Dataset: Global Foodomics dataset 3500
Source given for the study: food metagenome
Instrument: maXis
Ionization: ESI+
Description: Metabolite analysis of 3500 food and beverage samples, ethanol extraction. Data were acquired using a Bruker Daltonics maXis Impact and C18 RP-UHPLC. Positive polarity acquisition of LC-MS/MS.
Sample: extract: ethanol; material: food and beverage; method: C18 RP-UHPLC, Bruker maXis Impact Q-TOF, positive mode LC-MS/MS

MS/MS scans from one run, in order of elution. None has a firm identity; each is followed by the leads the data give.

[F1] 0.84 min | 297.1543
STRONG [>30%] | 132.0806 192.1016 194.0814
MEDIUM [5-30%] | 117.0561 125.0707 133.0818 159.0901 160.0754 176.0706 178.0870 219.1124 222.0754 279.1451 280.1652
Ranked ion formulas (unconfirmed): C13H21N4O4+ (score 0.63, explains 73%). Top candidate: [M+H]+ of C13H20N4O4. Assuming C13H21N4O4+: fragments: 279.1451 C13H19N4O3+, 222.0754 C11H12NO4+, 219.1124 C12H15N2O2+, 192.1016 C11H14NO2+, 176.0706 C10H10NO2+, 160.0754 C10H10NO+, 159.0901 C10H11N2+, 132.0806 C9H10N+, 125.0707 C6H9N2O+. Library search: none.

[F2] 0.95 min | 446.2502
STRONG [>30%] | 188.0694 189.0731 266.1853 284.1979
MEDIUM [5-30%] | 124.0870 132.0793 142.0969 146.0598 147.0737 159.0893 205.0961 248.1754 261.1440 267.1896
C20H36N3O8+; most likely C20H35N3O8 as [M+H]+. No structure assigned. This scan alone may not settle the call.
Peaks:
  284.1979 = C19H26NO+
  266.1853 = C14H24N3O2+
  261.1440 = C11H21N2O5+
  205.0961 = C11H13N2O2+
  188.0694 = C11H10NO2+
  146.0598 = C9H8NO+
  142.0969 = C6H12N3O+
  132.0793 = C9H10N+
  124.0870 = C6H10N3+

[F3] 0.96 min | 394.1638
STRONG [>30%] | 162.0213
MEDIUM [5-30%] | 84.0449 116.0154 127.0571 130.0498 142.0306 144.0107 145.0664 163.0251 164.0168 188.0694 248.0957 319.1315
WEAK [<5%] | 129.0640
[M+H]+ of C15H27N3O7S; a weak lead is CCCC(O)CSCC(NC(=O)CCC(N)C(=O)O)C(=O)NCC(=O)O or something close to it. Class: Carboxylic acids and derivatives.
Ranked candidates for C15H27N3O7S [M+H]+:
  NC(CCC(=O)NC(CSCCCCCO)C(=O)NCC(=O)O)C(=O)O 0.09
  CC(C)(CCO)SCC(NC(=O)CCC(N)C(=O)O)C(=O)NCC(=O)O 0.09
  CCCC(O)CSCC(NC(=O)CCC(N)C(=O)O)C(=O)NCC(=O)O 0.05
  other 0.77
Peaks:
  319.1315 = C13H23N2O5S+ (loss of C2H5NO2)
  248.0957 = C13H16N2OS+•
  188.0694 = C11H10NO2+
  162.0213 = C5H8NO3S+
  145.0664 = C7H13OS+
  144.0107 = C5H6NO2S+
  142.0306 = C6H8NOS+
  130.0498 = C5H8NO3+
  129.0640 = C5H9N2O2+
  127.0571 = C7H11S+
  116.0154 = C4H6NOS+

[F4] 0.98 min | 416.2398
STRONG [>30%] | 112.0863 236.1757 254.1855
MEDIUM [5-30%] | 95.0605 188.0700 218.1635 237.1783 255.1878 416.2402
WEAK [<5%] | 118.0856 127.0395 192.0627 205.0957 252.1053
C19H34N3O7+; most likely C19H33N3O7 as [M+H]+. No structure assigned.
Peaks:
  416.2402 = C19H34N3O7+ (precursor)
  254.1855 = C13H24N3O2+
  218.1635 = C13H20N3+
  205.0957 = C11H13N2O2+
  188.0700 = C11H10NO2+
  112.0863 = C5H10N3+
  95.0605 = C5H7N2+

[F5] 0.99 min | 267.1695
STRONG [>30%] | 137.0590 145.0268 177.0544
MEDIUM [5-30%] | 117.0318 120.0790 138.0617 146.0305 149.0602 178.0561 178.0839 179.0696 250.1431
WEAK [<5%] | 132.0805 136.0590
Tentative composition C14H23N2O3+.
Ranked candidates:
  COc1cc(CCC(=O)NCCCCN)ccc1O as [M+H]+ 0.15
  COc1cc(C=CC(=O)NCC(C)C)ccc1O as [M+NH4]+ 0.13
  N-butyl-3-(4-hydroxy-3-methoxyphenyl)prop-2-enamide, CCCCNC(=O)C=Cc1ccc(O)c(OC)c1 as [M+NH4]+ 0.04
  other 0.68
Peaks:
  250.1431 = C14H20NO3+ (loss of NH3)
  179.0696 = C10H11O3+ (loss of C4H12N2)
  145.0268 = C9H5O2+
  137.0590 = C8H9O2+
  132.0805 = C9H10N+
  120.0790 = C8H10N+
  117.0318 = C8H5O+

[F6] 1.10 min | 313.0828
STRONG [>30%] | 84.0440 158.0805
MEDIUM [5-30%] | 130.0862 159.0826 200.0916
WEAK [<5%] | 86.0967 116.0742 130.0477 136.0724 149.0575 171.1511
[M+Na]+ of C11H18N2O5S; best candidate, uncertain: CC=CSCC(NC(=O)CCC(N)C(=O)O)C(=O)O. Class: Carboxylic acids and derivatives. Another ion of the same compound would help confirm this.
Peaks:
  200.0916 = C9H14NO4+
  158.0805 = C7H12NO3+
  136.0724 = C6H11NNaO+
  130.0862 = C6H12NO2+
  84.0440 = C4H6NO+

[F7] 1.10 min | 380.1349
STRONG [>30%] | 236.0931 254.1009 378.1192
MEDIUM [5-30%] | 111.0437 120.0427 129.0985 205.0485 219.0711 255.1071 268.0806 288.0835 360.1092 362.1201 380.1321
Tentative composition C18H22NO8+. This scan alone may not settle the call.

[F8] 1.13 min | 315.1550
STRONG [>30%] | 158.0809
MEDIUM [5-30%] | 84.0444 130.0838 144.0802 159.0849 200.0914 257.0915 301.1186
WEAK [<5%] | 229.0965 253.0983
Tentative composition C14H23N2O6+.
Peaks:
  229.0965 = C13H13N2O2+ (loss of CH10O4)
  200.0914 = C9H14NO4+
  158.0809 = C7H12NO3+
  144.0802 = C10H10N+
  84.0444 = C4H6NO+

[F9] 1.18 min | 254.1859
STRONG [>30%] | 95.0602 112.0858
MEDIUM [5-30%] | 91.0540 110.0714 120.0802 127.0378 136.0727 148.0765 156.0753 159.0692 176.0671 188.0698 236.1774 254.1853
C13H24N3O2+; most likely C13H23N3O2 as [M+H]+. No structure assigned. Class: Fatty Acyls. This scan alone may not settle the call.
Ranked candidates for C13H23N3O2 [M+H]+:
  CCCCCC(O)CC(=O)NCCc1cnc[nH]1 (in silico) 0.12
  other 0.88
Peaks:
  254.1853 = C13H24N3O2+ (precursor)
  156.0753 = C6H10N3O2+ (loss of C7H14)
  120.0802 = C8H10N+
  112.0858 = C5H10N3+
  110.0714 = C5H8N3+
  95.0602 = C5H7N2+
  91.0540 = C7H7+

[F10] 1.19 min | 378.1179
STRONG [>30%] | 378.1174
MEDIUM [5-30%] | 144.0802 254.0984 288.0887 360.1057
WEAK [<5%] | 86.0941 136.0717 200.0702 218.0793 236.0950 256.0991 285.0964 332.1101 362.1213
Mass differences fit H2O to 360.1057, CH2O2 to 332.1101. Fragments with one fitting formula: 144.0802 C10H10N+. No confident formula. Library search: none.

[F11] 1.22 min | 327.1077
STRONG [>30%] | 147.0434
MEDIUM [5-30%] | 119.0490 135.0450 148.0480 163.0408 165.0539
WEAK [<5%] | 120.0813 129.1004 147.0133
Mass differences fit C6H10O5 to 165.0539, C6H12O6 to 147.0434. No confident formula. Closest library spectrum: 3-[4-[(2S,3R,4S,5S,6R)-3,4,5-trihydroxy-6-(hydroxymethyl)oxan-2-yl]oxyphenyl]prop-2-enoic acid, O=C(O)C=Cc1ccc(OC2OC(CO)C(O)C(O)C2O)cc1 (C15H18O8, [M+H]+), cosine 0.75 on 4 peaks; too weak to name it.

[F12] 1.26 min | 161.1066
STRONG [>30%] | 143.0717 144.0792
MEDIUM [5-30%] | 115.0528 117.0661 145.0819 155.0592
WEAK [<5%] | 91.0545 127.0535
[M+H]+ of C10H12N2, probably Tryptamine, NCCc1c[nH]c2ccccc12. Class: Indoles and derivatives.
Ranked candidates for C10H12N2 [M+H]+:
  Tryptamine, NCCc1c[nH]c2ccccc12 0.83
  other 0.17
Peaks:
  144.0792 = C10H10N+ (loss of NH3)
  143.0717 = C10H9N+•
  115.0528 = C9H7+ (loss of CH6N2)

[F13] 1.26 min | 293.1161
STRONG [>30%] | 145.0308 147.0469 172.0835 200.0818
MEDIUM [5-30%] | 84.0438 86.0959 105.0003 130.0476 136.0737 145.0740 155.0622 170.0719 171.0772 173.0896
Probably not a sample metabolite as such: calcium adduct ion, CaC13H21N2O3+.

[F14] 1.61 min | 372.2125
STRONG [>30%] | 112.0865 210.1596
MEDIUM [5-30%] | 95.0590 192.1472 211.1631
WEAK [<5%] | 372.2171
C17H30N3O6+; most likely C17H29N3O6 as [M+H]+. No structure assigned.
Ranked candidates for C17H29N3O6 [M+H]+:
  CCCCCC(=O)NCCc1cncn1C1OC(CO)C(O)C(O)C1O (in silico) 0.13
  other 0.87
Peaks:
  210.1596 = C11H20N3O+
  192.1472 = C11H18N3+
  112.0865 = C5H10N3+
  95.0590 = C5H7N2+

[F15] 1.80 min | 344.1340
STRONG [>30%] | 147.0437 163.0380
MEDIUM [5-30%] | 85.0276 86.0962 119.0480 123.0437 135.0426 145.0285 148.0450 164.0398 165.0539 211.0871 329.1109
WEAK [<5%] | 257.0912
C15H22NO8+; most likely C15H18O8 as [M+NH4]+. No structure assigned.
Peaks:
  165.0539 = C9H9O3+
  163.0380 = C9H7O3+
  147.0437 = C9H7O2+
  145.0285 = C9H5O2+
  135.0426 = C8H7O2+
  123.0437 = C7H7O2+
  119.0480 = C8H7O+
  85.0276 = C4H5O2+

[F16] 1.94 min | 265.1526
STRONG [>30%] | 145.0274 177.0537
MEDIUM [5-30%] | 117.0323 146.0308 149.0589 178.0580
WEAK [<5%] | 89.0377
Tentative composition C14H21N2O3+. This scan alone may not settle the call.
Peaks:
  177.0537 = C10H9O3+ (loss of C4H12N2)
  149.0589 = C9H9O2+
  145.0274 = C9H5O2+
  117.0323 = C8H5O+

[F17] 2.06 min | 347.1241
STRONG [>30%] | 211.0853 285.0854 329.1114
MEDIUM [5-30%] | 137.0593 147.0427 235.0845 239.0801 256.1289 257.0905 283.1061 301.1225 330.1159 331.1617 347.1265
C17H19N2O6+; most likely C17H18N2O6 as [M+H]+. No structure assigned.
Peaks:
  329.1114 = C17H17N2O5+ (loss of H2O)
  285.0854 = C15H13N2O4+ (loss of C2H6O2)
  283.1061 = C16H15N2O3+ (loss of CH2O2 + H2O)
  257.0905 = C14H13N2O3+ (loss of C3H6O3)
  239.0801 = C14H11N2O2+
  235.0845 = C15H11N2O+
  211.0853 = C13H11N2O+
  147.0427 = C9H7O2+
  137.0593 = C8H9O2+

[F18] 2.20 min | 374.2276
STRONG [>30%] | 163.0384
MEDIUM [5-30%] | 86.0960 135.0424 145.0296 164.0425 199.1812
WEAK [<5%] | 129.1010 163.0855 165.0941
C17H32N3O6+; most likely C17H31N3O6 as [M+H]+. No structure assigned. This scan alone may not settle the call.
Ranked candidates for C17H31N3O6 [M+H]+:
  Ile-Ile-Glu, CCC(C)C(N)C(=O)NC(C(=O)NC(CCC(=O)O)C(=O)O)C(C)CC 0.13
  Leu-Leu-Glu, CC(C)CC(N)C(=O)NC(CC(C)C)C(=O)NC(CCC(=O)O)C(=O)O 0.08
  Ile-Leu-Glu, CCC(C)C(N)C(=O)NC(CC(C)C)C(=O)NC(CCC(=O)O)C(=O)O 0.05
  Leu-Ile-Glu, CCC(C)C(NC(=O)C(N)CC(C)C)C(=O)NC(CCC(=O)O)C(=O)O 0.04
  other 0.70
Peaks:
  163.0855 = C9H11N2O+
  163.0384 = C9H7O3+
  135.0424 = C8H7O2+
  86.0960 = C5H12N+

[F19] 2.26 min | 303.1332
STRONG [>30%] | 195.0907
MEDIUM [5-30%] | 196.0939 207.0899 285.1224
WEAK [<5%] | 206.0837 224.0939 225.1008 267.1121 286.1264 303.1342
[M+H]+ of C16H18N2O4; best candidate, uncertain: Aspergillspin B, OCC(O)C(O)CC(O)c1nccc2c1[nH]c1ccccc12. Class: Harmala alkaloids.
Ranked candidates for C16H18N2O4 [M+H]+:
  Aspergillspin B, OCC(O)C(O)CC(O)c1nccc2c1[nH]c1ccccc12 0.63
  other 0.37
Peaks:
  303.1342 = C16H19N2O4+ (precursor)
  285.1224 = C16H17N2O3+ (loss of H2O)
  225.1008 = C14H13N2O+ (loss of C2H6O3)
  207.0899 = C14H11N2+ (loss of C2H8O4)
  195.0907 = C13H11N2+

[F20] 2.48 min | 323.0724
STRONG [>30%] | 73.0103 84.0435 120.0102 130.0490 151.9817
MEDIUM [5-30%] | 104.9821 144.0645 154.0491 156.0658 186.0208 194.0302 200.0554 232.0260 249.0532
[M+H]+ of C11H18N2O5S2; best candidate, uncertain: gamma-glutamyl-S-allylmercaptocysteine, C=CCSSCC(NC(=O)CCC(N)C(=O)O)C(=O)O. Class: Carboxylic acids and derivatives.
Ranked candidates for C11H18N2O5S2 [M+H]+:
  gamma-glutamyl-S-allylmercaptocysteine, C=CCSSCC(NC(=O)CCC(N)C(=O)O)C(=O)O 0.68
  other 0.32
Peaks:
  249.0532 = C8H13N2O5S+ (loss of C3H6S)
  232.0260 = C8H10NO5S+ (loss of C3H9NS)
  194.0302 = C6H12NO2S2+
  186.0208 = C7H8NO3S+
  154.0491 = C7H8NO3+
  151.9817 = C3H6NO2S2+
  144.0645 = C6H10NO3+
  130.0490 = C5H8NO3+
  120.0102 = C3H6NO2S+
  84.0435 = C4H6NO+
  73.0103 = C3H5S+

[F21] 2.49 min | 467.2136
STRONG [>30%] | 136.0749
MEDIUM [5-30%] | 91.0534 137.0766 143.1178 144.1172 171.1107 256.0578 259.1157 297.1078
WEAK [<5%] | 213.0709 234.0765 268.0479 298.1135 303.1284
Fragments with one fitting formula: 143.1178 C7H15N2O+, 91.0534 C7H7+. No confident formula. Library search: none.

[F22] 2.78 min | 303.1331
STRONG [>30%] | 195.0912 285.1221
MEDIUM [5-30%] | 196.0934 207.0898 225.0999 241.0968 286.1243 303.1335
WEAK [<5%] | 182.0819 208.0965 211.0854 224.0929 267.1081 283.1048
[M+H]+ of C16H18N2O4; best candidate, uncertain: Aspergillspin B, OCC(O)C(O)CC(O)c1nccc2c1[nH]c1ccccc12. Class: Harmala alkaloids.
Ranked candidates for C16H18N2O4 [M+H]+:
  Aspergillspin B, OCC(O)C(O)CC(O)c1nccc2c1[nH]c1ccccc12 0.62
  other 0.38
Peaks:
  303.1335 = C16H19N2O4+ (precursor)
  285.1221 = C16H17N2O3+ (loss of H2O)
  241.0968 = C14H13N2O2+ (loss of C2H6O2)
  225.0999 = C14H13N2O+ (loss of C2H6O3)
  211.0854 = C13H11N2O+ (loss of C3H8O3)
  207.0898 = C14H11N2+ (loss of C2H8O4)
  195.0912 = C13H11N2+

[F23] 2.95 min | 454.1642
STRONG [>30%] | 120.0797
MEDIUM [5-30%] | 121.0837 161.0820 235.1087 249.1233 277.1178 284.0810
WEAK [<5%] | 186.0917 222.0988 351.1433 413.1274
C20H28N3O7S+; most likely C20H27N3O7S as [M+H]+. No structure assigned. Class: Carboxylic acids and derivatives.
Ranked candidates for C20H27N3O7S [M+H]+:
  C=CC[S+]([O-])CC(NC(=O)C(Cc1ccccc1)NC(=O)CCC(N)C(=O)O)C(=O)O (in silico) 0.16
  other 0.84
Peaks:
  277.1178 = C14H17N2O4+
  249.1233 = C13H17N2O3+
  120.0797 = C8H10N+

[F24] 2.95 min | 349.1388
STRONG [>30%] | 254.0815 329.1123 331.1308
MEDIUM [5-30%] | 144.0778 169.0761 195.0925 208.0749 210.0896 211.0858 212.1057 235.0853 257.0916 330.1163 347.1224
Tentative composition C17H21N2O6+. This scan alone may not settle the call.

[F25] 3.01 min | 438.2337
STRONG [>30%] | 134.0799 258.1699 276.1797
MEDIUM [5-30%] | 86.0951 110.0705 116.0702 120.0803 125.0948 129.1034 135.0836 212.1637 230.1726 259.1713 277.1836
Tentative composition C19H36NO10+.
Peaks:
  276.1797 = C13H26NO5+
  258.1699 = C13H24NO4+
  230.1726 = C12H24NO3+
  212.1637 = C12H22NO2+
  134.0799 = C5H12NO3+
  125.0948 = C8H13O+
  120.0803 = C8H10N+
  116.0702 = C5H10NO2+
  86.0951 = C5H12N+

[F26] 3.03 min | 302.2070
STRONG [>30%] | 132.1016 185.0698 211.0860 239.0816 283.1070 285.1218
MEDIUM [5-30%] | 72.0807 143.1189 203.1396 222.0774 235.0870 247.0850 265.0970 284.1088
Fragments with one fitting formula: 132.1016 C6H14NO2+, 72.0807 C4H10N+. No confident formula. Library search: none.

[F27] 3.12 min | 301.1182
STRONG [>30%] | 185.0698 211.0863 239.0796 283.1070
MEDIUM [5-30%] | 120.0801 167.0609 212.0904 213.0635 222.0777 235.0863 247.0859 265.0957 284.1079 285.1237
[M+H]+ of C16H16N2O4; best candidate, uncertain: 3,4,5-trihydroxy-1-(9H-pyrido[3,4-b]indol-1-yl)pentan-1-one, O=C(CC(O)C(O)CO)c1nccc2c1[nH]c1ccccc12. Class: Harmala alkaloids.
Ranked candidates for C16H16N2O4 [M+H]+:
  3,4,5-trihydroxy-1-(9H-pyrido[3,4-b]indol-1-yl)pentan-1-one, O=C(CC(O)C(O)CO)c1nccc2c1[nH]c1ccccc12 0.52
  other 0.48
Peaks:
  283.1070 = C16H15N2O3+ (loss of H2O)
  265.0957 = C16H13N2O2+ (loss of 2 H2O)
  247.0859 = C16H11N2O+ (loss of 3 H2O)
  239.0796 = C14H11N2O2+ (loss of C2H6O2)
  235.0863 = C15H11N2O+ (loss of CH6O3)
  222.0777 = C14H10N2O+•
  213.0635 = C12H9N2O2+ (loss of C4H8O2)
  211.0863 = C13H11N2O+ (loss of C3H6O3)
  185.0698 = C11H9N2O+
  120.0801 = C8H10N+

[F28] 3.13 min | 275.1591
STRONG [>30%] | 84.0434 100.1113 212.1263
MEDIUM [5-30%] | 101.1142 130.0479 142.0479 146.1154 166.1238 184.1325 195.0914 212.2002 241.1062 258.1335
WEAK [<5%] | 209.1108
Mass differences fit C5H7NO3 to 146.1154. Ranked ion formulas (unconfirmed): C12H23N2O5+ (score 0.91, explains 49%). Top candidate: [M+H]+ of C12H22N2O5. Assuming C12H23N2O5+: main product ions: 258.1335 C12H20NO5+, 212.1263 C11H18NO3+, 209.1108 C7H17N2O5+, 184.1325 C10H18NO2+, 100.1113 C6H14N+, 84.0434 C4H6NO+. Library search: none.

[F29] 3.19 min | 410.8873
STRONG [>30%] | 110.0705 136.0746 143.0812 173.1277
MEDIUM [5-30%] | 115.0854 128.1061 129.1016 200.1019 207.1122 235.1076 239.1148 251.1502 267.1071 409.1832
Fragments with one fitting formula: 115.0854 C5H11N2O+. No confident formula. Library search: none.
